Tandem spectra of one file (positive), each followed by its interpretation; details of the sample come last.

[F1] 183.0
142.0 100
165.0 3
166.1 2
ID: Reads as inorganic or metal-containing ion. tR 9.7 min. Collision energy 35.

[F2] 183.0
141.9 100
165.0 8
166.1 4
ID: Reads as inorganic or metal-containing ion. tR 9.9 min. Collision energy 35.

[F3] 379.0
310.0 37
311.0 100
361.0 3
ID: Reads as inorganic or metal-containing ion. tR 9.0 min. Collision energy 35.

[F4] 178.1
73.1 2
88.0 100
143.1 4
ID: Best ion formula, uncertain: C6H12NO3S+. This scan alone may not settle the call. tR 8.8 min. Collision energy 35.

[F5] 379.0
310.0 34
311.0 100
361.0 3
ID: Reads as inorganic or metal-containing ion. This scan alone may not settle the call. tR 8.9 min. Collision energy 35.

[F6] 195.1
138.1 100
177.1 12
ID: Best ion formula, uncertain: C8H11N4O2+. This scan alone may not settle the call. tR 10.0 min. Collision energy 35.

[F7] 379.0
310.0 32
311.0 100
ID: Reads as inorganic or metal-containing ion. This scan alone may not settle the call. tR 9.9 min. Collision energy 35.

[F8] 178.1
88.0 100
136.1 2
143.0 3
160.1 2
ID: Best ion formula, uncertain: C6H12NO3S+. This scan alone may not settle the call. tR 8.8 min. Collision energy 35.

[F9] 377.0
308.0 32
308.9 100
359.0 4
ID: Reads as inorganic or metal-containing ion. tR 9.2 min. Collision energy 35.

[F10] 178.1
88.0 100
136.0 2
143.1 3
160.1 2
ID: Best ion formula, uncertain: C6H12NO3S+. This scan alone may not settle the call. tR 8.8 min. Collision energy 35.

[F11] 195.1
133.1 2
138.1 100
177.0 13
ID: Best ion formula, uncertain: C8H11N4O2+. This scan alone may not settle the call. tR 10.0 min. Collision energy 35.

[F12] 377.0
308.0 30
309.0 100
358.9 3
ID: Reads as inorganic or metal-containing ion. This scan alone may not settle the call. tR 9.2 min. Collision energy 35.

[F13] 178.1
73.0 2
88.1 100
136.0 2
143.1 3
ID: Best ion formula, uncertain: C6H12NO3S+. This scan alone may not settle the call. The spectrum may be mixed. tR 8.7 min. Collision energy 35.

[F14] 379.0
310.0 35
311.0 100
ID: Reads as inorganic or metal-containing ion. This scan alone may not settle the call. tR 9.5 min. Collision energy 35.

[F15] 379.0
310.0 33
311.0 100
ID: Reads as inorganic or metal-containing ion. This scan alone may not settle the call. tR 10.2 min. Collision energy 35.

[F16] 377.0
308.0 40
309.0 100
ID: Reads as inorganic or metal-containing ion. This scan alone may not settle the call. tR 9.4 min. Collision energy 35.

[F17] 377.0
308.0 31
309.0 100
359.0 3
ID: Reads as inorganic or metal-containing ion. This scan alone may not settle the call. tR 9.3 min. Collision energy 35.

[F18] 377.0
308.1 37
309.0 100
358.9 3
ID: Reads as inorganic or metal-containing ion. This scan alone may not settle the call. tR 9.8 min. Collision energy 35.

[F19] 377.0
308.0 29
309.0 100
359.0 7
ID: Reads as inorganic or metal-containing ion. This scan alone may not settle the call. tR 9.1 min. Collision energy 35.

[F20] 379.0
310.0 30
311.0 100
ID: Reads as inorganic or metal-containing ion. This scan alone may not settle the call. tR 9.5 min. Collision energy 35.

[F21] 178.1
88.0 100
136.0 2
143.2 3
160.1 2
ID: Best ion formula, uncertain: C6H12NO3S+. This scan alone may not settle the call. tR 8.8 min. Collision energy 35.

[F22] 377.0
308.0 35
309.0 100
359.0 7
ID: Reads as inorganic or metal-containing ion. This scan alone may not settle the call. tR 9.0 min. Collision energy 35.

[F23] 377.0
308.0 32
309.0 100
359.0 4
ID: Reads as inorganic or metal-containing ion. This scan alone may not settle the call. tR 9.5 min. Collision energy 35.

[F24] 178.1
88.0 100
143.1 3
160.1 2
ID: Best ion formula, uncertain: C6H12NO3S+. This scan alone may not settle the call. tR 8.9 min. Collision energy 35.

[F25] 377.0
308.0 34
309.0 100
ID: Reads as inorganic or metal-containing ion. This scan alone may not settle the call. tR 9.6 min. Collision energy 35.

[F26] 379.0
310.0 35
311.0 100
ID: Reads as inorganic or metal-containing ion. This scan alone may not settle the call. tR 9.6 min. Collision energy 35.

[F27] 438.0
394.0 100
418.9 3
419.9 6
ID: Reads as inorganic or metal-containing ion. tR 10.4 min. Collision energy 35.

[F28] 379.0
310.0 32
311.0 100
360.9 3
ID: Reads as inorganic or metal-containing ion. tR 9.0 min. Collision energy 35.

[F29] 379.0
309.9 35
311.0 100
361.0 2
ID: Reads as inorganic or metal-containing ion. This scan alone may not settle the call. tR 9.1 min. Collision energy 35.

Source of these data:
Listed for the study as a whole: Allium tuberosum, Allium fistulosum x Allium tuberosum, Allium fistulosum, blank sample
Acquired on: LTQ-FT (Thermo Fisher Scientific)
Run details: organism: Allium fistulosum x Allium tuberosum; cultivar: Nakamidori; tissue: leaf
Data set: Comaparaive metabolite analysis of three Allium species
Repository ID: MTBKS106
